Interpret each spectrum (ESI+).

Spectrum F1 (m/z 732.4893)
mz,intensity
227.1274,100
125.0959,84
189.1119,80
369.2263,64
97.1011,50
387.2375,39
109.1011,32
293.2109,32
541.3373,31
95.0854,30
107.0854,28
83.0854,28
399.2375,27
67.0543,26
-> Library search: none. Formula candidates: C38H70NO12+ 0.67. If C38H70NO12+: assigned ions: 541.3373 C29H49O9+, 399.2375 C21H35O7+, 387.2375 C20H35O7+, 369.2263 C20H33O6+, 293.2109 C18H29O3+, 227.1274 C12H19O4+, 189.1119 C9H17O4+, 109.1011 C8H13+, 107.0854 C8H11+, 97.1011 C7H13+, 95.0854 C7H11+, 83.0854 C6H11+, 67.0543 C5H7+. RT 383 s.

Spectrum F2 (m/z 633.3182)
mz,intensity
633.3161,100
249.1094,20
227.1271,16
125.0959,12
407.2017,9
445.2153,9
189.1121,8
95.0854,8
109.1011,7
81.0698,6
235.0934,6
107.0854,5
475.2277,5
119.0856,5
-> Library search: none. No confident formula. By mass alone: 119.0856 C9H11+, 109.1011 C8H13+, 107.0854 C8H11+, 95.0854 C7H11+, 81.0698 C6H9+. RT 383 s.

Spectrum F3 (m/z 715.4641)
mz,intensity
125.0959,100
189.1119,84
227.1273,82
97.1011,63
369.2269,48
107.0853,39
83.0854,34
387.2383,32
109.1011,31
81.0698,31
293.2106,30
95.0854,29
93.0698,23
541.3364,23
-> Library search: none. Formula candidates: C38H67O12+ 0.10. By mass alone: 109.1011 C8H13+, 107.0853 C8H11+, 97.1011 C7H13+, 95.0854 C7H11+, 93.0698 C7H9+, 83.0854 C6H11+, 81.0698 C6H9+. RT 383 s.

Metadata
Source given for the study: built environment
Instrument: Q Exactive
Preparation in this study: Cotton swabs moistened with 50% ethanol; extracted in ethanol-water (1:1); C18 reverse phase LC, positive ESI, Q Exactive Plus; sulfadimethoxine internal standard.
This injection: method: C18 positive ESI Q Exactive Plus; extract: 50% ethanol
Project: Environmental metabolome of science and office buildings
